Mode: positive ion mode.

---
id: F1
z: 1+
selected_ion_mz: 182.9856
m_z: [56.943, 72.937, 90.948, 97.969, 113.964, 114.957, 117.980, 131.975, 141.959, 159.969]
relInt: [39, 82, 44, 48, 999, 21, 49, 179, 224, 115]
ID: Likely inorganic or metal-containing ion. Observed at 325 s.

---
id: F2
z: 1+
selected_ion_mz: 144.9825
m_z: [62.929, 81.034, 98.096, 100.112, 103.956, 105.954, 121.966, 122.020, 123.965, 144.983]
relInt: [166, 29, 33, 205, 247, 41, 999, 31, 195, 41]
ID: Likely inorganic or metal-containing ion. Observed at 325 s.

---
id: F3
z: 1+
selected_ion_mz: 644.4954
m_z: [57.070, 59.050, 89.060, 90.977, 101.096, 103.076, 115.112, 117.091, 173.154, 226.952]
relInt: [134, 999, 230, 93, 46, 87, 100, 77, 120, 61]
ion: ["C4H9+", "C3H7O+", "C4H9O2+", null, "C6H13O+", "C5H11O2+", "C7H15O+", "C6H13O2+", "C10H21O2+", null]
ID: C32H70NO11+; most likely C32H66O11 as [M+NH4]+. No structure assigned. Likely class: Organooxygen compounds. Observed at 325 s.

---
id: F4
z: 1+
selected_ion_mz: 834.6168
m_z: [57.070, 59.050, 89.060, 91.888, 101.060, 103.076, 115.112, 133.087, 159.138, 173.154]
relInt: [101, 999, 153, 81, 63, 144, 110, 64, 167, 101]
ion: ["C4H9+", "C3H7O+", "C4H9O2+", null, "C5H9O2+", "C5H11O2+", "C7H15O+", "C6H13O3+", "C9H19O2+", "C10H21O2+"]
ID: Best ion formula, uncertain: C41H88NO15+. Observed at 326 s.

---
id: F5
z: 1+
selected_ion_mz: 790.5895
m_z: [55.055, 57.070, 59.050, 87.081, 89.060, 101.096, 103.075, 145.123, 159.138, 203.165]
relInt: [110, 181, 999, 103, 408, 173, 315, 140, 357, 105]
ion: ["C4H7+", "C4H9+", "C3H7O+", "C5H11O+", "C4H9O2+", "C6H13O+", "C5H11O2+", "C8H17O2+", "C9H19O2+", "C11H23O3+"]
ID: C39H84NO14+; most likely C39H80O14 as [M+NH4]+. No structure assigned. Observed at 326 s.

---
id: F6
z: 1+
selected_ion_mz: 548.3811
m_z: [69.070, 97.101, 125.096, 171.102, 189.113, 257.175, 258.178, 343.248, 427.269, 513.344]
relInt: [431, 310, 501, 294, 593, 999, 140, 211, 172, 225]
ion: ["C5H9+", "C7H13+", "C8H13O+", "C9H15O3+", "C9H17O4+", "C14H25O4+", null, "C19H35O5+", null, "C28H49O8+ (H2O + NH3 lost)"]
ID: C28H54NO9+; most likely C28H50O9 as [M+NH4]+. No structure assigned. Observed at 328 s.

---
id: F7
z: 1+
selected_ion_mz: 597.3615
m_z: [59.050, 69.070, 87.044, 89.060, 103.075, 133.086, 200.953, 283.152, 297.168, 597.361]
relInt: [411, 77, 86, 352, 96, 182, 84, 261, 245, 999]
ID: Small ions: 133.086 C6H13O3+, 103.075 C5H11O2+, 89.060 C4H9O2+, 87.044 C4H7O2+, 69.070 C5H9+, 59.050 C3H7O+. Possible markers: 133.086 (polyethylene glycol unit), 89.060 (polyethylene glycol unit). No formula scored well. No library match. Observed at 329 s.

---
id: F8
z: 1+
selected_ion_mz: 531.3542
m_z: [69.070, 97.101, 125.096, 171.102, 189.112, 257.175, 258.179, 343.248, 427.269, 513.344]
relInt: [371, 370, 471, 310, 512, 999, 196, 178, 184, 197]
ion: ["C5H9+", "C7H13+", "C8H13O+", "C9H15O3+", "C9H17O4+", "C14H25O4+", null, "C19H35O5+", "C23H39O7+", "C28H49O8+ (H2O lost)"]
ID: Best ion formula, uncertain: C28H51O9+. Observed at 330 s.
Ranked candidates for C28H50O9 [M+H]+: CC(C)(CO)COC(=O)CCCCCCCC(=O)OCC(C)(C)COC(=O)CCCCCCCC(=O)O (in silico), p=10%; something else, p=90%

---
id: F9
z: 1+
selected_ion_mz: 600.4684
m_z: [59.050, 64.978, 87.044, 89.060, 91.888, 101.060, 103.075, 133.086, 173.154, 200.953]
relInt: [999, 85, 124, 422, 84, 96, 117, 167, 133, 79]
ion: ["C3H7O+", null, "C4H7O2+", "C4H9O2+", null, "C5H9O2+", "C5H11O2+", "C6H13O3+", "C10H21O2+", null]
ID: [M+NH4]+ of C30H62O10; probably Polidocanol, CCCCCCCCCCCCOCCOCCOCCOCCOCCOCCOCCOCCOCCO or a near isomer. Likely class: Organooxygen compounds. This scan alone may not settle the call. Observed at 331 s.
Ranked candidates for C30H62O10 [M+NH4]+: Polidocanol, CCCCCCCCCCCCOCCOCCOCCOCCOCCOCCOCCOCCOCCO, p=79%; something else, p=21%

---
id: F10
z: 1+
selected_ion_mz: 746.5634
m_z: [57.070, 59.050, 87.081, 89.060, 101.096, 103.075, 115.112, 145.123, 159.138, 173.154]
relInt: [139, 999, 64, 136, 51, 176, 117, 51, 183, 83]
ion: ["C4H9+", "C3H7O+", "C5H11O+", "C4H9O2+", "C6H13O+", "C5H11O2+", "C7H15O+", "C8H17O2+", "C9H19O2+", "C10H21O2+"]
ID: C37H80NO13+; most likely C37H76O13 as [M+NH4]+. No structure assigned. Likely class: Organooxygen compounds. Observed at 332 s.

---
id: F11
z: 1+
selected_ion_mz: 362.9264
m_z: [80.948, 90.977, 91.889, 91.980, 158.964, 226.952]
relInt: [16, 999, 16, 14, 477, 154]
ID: Probably not a sample metabolite as such: salt cluster ion, C5H5O10Na6+. Observed at 332 s.

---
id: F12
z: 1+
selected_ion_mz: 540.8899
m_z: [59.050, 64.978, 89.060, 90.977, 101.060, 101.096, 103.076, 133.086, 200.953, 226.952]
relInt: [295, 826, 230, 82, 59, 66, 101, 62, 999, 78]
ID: Likely inorganic or metal-containing ion. Observed at 333 s.

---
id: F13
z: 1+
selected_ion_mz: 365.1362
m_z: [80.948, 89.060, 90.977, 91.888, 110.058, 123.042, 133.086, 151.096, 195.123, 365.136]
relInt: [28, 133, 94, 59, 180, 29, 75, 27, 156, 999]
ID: Ion formula C20H22NaO5+; adduct and structure open. This scan alone may not settle the call. Observed at 334 s.

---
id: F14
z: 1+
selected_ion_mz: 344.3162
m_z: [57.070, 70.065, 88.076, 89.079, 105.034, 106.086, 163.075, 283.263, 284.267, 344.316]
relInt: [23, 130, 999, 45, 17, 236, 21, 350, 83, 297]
ion: [null, "C4H8N+", "C4H10NO+", null, null, "C4H12NO2+", null, "C18H35O2+ (C2H7NO lost)", null, "precursor"]
ID: Tentatively N,N-bis(2-hydroxyethyl)hexadecanamide, CCCCCCCCCCCCCCCC(=O)N(CCO)CCO or a related isomer (C20H41NO3, [M+H]+). Likely class: Fatty Acyls. Observed at 335 s.
Ranked candidates for C20H41NO3 [M+H]+: N,N-bis(2-hydroxyethyl)hexadecanamide, CCCCCCCCCCCCCCCC(=O)N(CCO)CCO, p=66%; 2-(2-hydroxyethylamino)ethyl hexadecanoate, CCCCCCCCCCCCCCCC(=O)OCCNCCO (in silico), p=4%; something else, p=30%

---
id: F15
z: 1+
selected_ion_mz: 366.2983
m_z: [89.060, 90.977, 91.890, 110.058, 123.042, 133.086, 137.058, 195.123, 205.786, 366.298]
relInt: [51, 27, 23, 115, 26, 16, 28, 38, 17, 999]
ion: [null, null, null, "C4H9NNaO+", "C5H8NaO2+", null, "C6H10NaO2+", null, null, "precursor"]
ID: Tentatively N,N-bis(2-hydroxyethyl)hexadecanamide, CCCCCCCCCCCCCCCC(=O)N(CCO)CCO or a related isomer (C20H41NO3, [M+Na]+). Likely class: Fatty Acyls. Another ion of the same compound would help confirm this. Observed at 336 s.

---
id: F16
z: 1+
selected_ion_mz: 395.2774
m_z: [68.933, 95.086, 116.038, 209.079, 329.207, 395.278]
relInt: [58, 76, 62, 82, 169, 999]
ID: Ion formula C21H40NaO5+; adduct and structure open. Another ion of the same compound would help confirm this. Observed at 337 s.

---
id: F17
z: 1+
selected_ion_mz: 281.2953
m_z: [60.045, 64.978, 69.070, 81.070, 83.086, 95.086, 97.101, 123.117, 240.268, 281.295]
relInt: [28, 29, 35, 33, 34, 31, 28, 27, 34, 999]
ion: [null, null, "C5H9+", "C6H9+", "C6H11+", "C7H11+", "C7H13+", "C9H15+", "C16H34N+ (C2H3N lost)", "precursor"]
ID: Best ion formula, uncertain: C18H37N2+. Observed at 338 s.

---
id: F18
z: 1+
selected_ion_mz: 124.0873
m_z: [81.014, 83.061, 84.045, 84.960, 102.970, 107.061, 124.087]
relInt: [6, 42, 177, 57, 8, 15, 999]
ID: Best ion formula, uncertain: C6H10N3+. Observed at 338 s.

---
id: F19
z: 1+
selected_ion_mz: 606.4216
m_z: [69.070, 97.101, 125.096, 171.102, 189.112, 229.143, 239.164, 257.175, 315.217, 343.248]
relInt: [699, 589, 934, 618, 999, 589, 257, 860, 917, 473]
ion: ["C5H9+", "C7H13+", "C8H13O+", "C9H15O3+", "C9H17O4+", "C12H21O4+", "C14H23O3+", "C14H25O4+", "C17H31O5+", "C19H35O5+"]
ID: C31H60NO10+; most likely C31H56O10 as [M+NH4]+. No structure assigned. Observed at 339 s.

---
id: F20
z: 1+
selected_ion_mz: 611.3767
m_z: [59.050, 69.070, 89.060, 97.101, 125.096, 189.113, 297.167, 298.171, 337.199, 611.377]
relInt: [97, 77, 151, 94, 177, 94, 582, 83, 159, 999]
ion: ["C3H7O+", "C5H9+", "C4H9O2+", "C7H13+", "C8H13O+", "C9H17O4+", "C14H26NaO5+", null, "C17H30NaO5+", "precursor"]
ID: C31H56NaO10+; most likely C31H56O10 as [M+Na]+. No structure assigned. Observed at 340 s.

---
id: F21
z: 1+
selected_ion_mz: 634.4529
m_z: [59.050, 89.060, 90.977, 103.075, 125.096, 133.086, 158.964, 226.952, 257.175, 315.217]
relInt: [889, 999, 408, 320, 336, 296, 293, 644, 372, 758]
ion: ["C3H7O+", "C4H9O2+", null, "C5H11O2+", "C8H13O+", "C6H13O3+", null, null, "C14H25O4+", "C17H31O5+"]
ID: C33H64NO10+; most likely C33H60O10 as [M+NH4]+. No structure assigned. Observed at 341 s.

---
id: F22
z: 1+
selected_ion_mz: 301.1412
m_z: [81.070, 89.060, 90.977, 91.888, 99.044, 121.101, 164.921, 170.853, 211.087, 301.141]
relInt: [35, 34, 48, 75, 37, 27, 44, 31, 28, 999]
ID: Best ion formula, uncertain: C16H22NaO4+. This scan alone may not settle the call. Observed at 344 s.

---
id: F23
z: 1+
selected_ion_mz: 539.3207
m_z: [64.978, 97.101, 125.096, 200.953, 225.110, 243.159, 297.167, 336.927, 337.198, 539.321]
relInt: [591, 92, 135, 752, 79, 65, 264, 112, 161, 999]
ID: Small ions: 125.096 C8H13O+, 97.101 C7H13+. No formula scored well. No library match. Observed at 345 s.

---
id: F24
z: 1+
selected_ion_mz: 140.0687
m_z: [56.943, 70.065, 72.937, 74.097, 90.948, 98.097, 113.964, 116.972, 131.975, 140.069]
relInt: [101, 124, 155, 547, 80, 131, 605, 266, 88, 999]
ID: Small ions: 70.065 C4H8N+. Possible markers: 70.065 (proline immonium). No formula scored well. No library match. Observed at 347 s.

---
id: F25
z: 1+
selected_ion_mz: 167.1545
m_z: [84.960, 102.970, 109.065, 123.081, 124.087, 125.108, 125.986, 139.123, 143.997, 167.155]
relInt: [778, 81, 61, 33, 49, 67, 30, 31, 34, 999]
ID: Best ion formula, uncertain: C10H19N2+. This spectrum alone may not be enough to confirm it. Observed at 347 s.

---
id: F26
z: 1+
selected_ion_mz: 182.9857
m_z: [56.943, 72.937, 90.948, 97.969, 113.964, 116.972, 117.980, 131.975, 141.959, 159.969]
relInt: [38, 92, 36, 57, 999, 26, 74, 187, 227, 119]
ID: Likely inorganic or metal-containing ion. Observed at 347 s.

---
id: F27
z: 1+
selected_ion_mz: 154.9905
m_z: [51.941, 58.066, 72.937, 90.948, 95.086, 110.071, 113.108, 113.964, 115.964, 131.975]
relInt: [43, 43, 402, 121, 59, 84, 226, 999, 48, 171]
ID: Likely inorganic or metal-containing ion. Observed at 348 s.

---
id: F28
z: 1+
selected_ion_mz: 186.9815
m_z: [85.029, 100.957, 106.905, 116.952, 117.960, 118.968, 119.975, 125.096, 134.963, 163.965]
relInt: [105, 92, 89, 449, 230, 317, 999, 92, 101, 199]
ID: Likely inorganic or metal-containing ion. Observed at 349 s.

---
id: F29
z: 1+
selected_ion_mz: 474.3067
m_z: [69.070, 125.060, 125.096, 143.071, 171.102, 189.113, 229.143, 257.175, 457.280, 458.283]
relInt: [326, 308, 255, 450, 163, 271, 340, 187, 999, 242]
ion: ["C5H9+", "C7H9O2+", "C8H13O+", "C7H11O3+", "C9H15O3+", "C9H17O4+", "C12H21O4+", "C14H25O4+", "C24H41O8+ (NH3 lost)", null]
ID: Tentatively 1,8,15,22-tetraoxacyclooctacosane-2,9,16,23-tetrone, O=C1CCCCCOC(=O)CCCCCOC(=O)CCCCCOC(=O)CCCCCO1 or a related isomer (C24H40O8, [M+NH4]+). Observed at 350 s.

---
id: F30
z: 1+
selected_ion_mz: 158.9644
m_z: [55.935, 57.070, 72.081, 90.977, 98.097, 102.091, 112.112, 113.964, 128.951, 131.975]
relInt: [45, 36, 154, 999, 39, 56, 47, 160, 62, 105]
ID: Likely inorganic or metal-containing ion. This scan alone may not settle the call. Observed at 352 s.

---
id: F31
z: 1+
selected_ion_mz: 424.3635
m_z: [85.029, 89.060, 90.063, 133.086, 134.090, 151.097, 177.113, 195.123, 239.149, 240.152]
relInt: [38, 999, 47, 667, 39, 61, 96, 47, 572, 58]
ion: [null, null, null, null, null, "C6H15O4+", null, "C8H19O5+", "C10H23O6+", null]
ID: [M+NH4]+ of C22H46O6; probably Laureth-5, CCCCCCCCCCCCOCCOCCOCCOCCOCCO or a near isomer. Likely class: Organooxygen compounds. Observed at 354 s.
Ranked candidates for C22H46O6 [M+NH4]+: Laureth-5, CCCCCCCCCCCCOCCOCCOCCOCCOCCO, p=49%; CCCCCCCCCCC(C)OCCOCCOCCOCCOCCO, p=17%; CCCCCCCCCC(CC)OCCOCCOCCOCCOCCO, p=9%; CCCCCCCC(CCCC)OCCOCCOCCOCCOCCO, p=4%; something else, p=21%

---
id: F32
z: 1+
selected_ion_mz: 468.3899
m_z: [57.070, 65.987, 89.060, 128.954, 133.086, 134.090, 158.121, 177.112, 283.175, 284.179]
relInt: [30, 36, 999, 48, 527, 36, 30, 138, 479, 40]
ion: [null, null, null, null, null, null, null, null, "C12H27O7+", null]
ID: C24H54NO7+; most likely C24H50O7 as [M+NH4]+. No structure assigned. Likely class: Organooxygen compounds. Observed at 354 s.
Ranked candidates for C24H50O7 [M+NH4]+: Hexaethylene glycol monododecyl ether, CCCCCCCCCCCCOCCOCCOCCOCCOCCOCCO, p=15%; CCCCCCCCCCC(C)OCCOCCOCCOCCOCCOCCO (in silico), p=5%; CCCCCCCC(CCCC)OCCOCCOCCOCCOCCOCCO, p=4%; something else, p=76%

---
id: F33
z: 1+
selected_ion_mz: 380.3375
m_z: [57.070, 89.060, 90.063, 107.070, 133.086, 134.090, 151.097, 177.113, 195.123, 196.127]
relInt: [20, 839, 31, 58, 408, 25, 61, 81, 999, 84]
ion: [null, null, null, "C4H11O3+", null, null, "C6H15O4+", null, "C8H19O5+", null]
ID: Tentatively 3,6,9,12-Tetraoxatetracosan-1-ol, CCCCCCCCCCCCOCCOCCOCCOCCO or a related isomer (C20H42O5, [M+NH4]+). Likely class: Organooxygen compounds. Observed at 355 s.
Ranked candidates for C20H42O5 [M+NH4]+: 3,6,9,12-Tetraoxatetracosan-1-ol, CCCCCCCCCCCCOCCOCCOCCOCCO, p=69%; 2-[2-[2-(2-dodecan-2-yloxyethoxy)ethoxy]ethoxy]ethanol, CCCCCCCCCCC(C)OCCOCCOCCOCCO, p=9%; 2-[2-[2-(2-dodecan-3-yloxyethoxy)ethoxy]ethoxy]ethanol, CCCCCCCCCC(CC)OCCOCCOCCOCCO, p=6%; something else, p=16%

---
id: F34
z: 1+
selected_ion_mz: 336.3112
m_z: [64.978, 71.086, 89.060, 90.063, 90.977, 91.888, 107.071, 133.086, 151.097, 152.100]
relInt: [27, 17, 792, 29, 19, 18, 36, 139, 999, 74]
ion: [null, null, null, null, null, null, null, null, "C6H15O4+", null]
ID: [M+NH4]+ of C18H38O4; probably Triethylene Glycol Monododecyl Ether, CCCCCCCCCCCCOCCOCCOCCO or a near isomer. Likely class: Organooxygen compounds. Observed at 356 s.
Ranked candidates for C18H38O4 [M+NH4]+: Triethylene Glycol Monododecyl Ether, CCCCCCCCCCCCOCCOCCOCCO, p=78%; 2-[2-(2-dodecan-2-yloxyethoxy)ethoxy]ethanol, CCCCCCCCCCC(C)OCCOCCOCCO, p=5%; 2-[2-(2-dodecan-3-yloxyethoxy)ethoxy]ethanol, CCCCCCCCCC(CC)OCCOCCOCCO, p=4%; something else, p=13%

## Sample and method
Organism: Homo sapiens
Acquired on: Q Exactive
Study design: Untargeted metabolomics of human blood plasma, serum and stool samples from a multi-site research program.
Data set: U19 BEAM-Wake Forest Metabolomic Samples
